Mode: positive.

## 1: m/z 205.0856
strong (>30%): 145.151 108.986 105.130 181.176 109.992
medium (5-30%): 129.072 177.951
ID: Best ion formula, uncertain: C12H13O3+. This scan alone may not settle the call. Some main peaks are unassigned, so the spectrum may be mixed. tR 76.1 min.

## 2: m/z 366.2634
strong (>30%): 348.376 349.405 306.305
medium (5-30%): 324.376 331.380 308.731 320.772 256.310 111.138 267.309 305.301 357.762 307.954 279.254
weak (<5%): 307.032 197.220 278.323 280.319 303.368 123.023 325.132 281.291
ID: Best ion formula, uncertain: C21H36NO4+. This scan alone may not settle the call. Some main peaks are unassigned, so the spectrum may be mixed. tR 76.2 min.

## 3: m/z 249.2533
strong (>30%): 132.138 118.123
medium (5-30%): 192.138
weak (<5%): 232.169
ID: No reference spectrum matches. No confident formula. Small ions: 132.138 C7H18NO+, 118.123 C6H16NO+. tR 76.2 min.

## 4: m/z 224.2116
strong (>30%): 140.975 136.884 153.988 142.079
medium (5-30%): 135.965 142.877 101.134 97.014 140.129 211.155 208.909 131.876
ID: The ion is C13H26N3+. This scan alone may not settle the call. Some main peaks are unassigned, so the spectrum may be mixed. tR 76.3 min.

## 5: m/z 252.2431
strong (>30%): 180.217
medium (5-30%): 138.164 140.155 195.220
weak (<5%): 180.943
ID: The ion is C15H30N3+. This scan alone may not settle the call. Some main peaks are unassigned, so the spectrum may be mixed. tR 76.4 min.

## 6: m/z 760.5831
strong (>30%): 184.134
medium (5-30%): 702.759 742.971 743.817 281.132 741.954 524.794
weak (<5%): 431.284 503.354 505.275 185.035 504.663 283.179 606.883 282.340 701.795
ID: Probably PC 34:1, C42H82NO8P, as [M+H]+. Confidence 0.81. tR 76.7 min.
Annotated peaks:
- 184.134 = C10H18NO2+
- 185.035 = C8H10O3P+

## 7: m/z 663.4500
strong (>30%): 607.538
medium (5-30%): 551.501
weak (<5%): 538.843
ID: The ion is C42H64O4P+. This scan alone may not settle the call. Some main peaks are unassigned, so the spectrum may be mixed. tR 76.7 min.

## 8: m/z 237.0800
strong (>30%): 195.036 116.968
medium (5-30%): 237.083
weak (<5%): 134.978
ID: Reads as calcium adduct ion (CaC8H21O3S+). Confidence 0.93. tR 76.9 min.

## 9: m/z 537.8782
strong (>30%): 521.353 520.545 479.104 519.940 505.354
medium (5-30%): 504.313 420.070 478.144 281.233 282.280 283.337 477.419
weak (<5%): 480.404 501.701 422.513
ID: Likely inorganic or metal-containing ion. This scan alone may not settle the call. Confidence 0.78. tR 77.0 min.

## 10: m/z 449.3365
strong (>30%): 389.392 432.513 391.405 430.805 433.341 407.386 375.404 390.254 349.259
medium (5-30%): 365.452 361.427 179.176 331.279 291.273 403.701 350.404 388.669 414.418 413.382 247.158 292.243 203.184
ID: Best ion formula, uncertain: C26H45N2O4+. This scan alone may not settle the call. Some main peaks are unassigned, so the spectrum may be mixed. tR 77.0 min.

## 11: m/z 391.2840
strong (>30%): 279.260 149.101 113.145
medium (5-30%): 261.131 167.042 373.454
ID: Best ion formula, uncertain: C24H39O4+. This scan alone may not settle the call. Some main peaks are unassigned, so the spectrum may be mixed. tR 77.1 min.

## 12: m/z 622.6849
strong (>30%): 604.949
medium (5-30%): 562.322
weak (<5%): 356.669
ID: Best ion formula, uncertain: C42H88NO+. This scan alone may not settle the call. tR 77.1 min.

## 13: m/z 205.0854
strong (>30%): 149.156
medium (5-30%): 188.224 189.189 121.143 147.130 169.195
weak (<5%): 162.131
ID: Best ion formula, uncertain: C12H13O3+. Some main peaks are unassigned, so the spectrum may be mixed. tR 77.2 min.

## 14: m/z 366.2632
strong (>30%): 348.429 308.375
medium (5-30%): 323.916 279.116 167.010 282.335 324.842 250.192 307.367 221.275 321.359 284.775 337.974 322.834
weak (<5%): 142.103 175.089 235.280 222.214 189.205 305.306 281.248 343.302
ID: Best ion formula, uncertain: C21H36NO4+. This scan alone may not settle the call. Some main peaks are unassigned, so the spectrum may be mixed. tR 77.2 min.

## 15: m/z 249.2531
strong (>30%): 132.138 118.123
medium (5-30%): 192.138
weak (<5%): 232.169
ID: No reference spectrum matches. No confident formula. Small ions: 132.138 C7H18NO+, 118.123 C6H16NO+. tR 77.3 min.

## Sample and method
Species: Homo sapiens
Instrument: LTQ Orbitrap Velos
Run details: treatment: mock infection; material: primary human airway epithelial cells; time: 12 h; method: lipidomics LC-MS/MS positive mode, HSS T3 column, LTQ Orbitrap Velos
Project: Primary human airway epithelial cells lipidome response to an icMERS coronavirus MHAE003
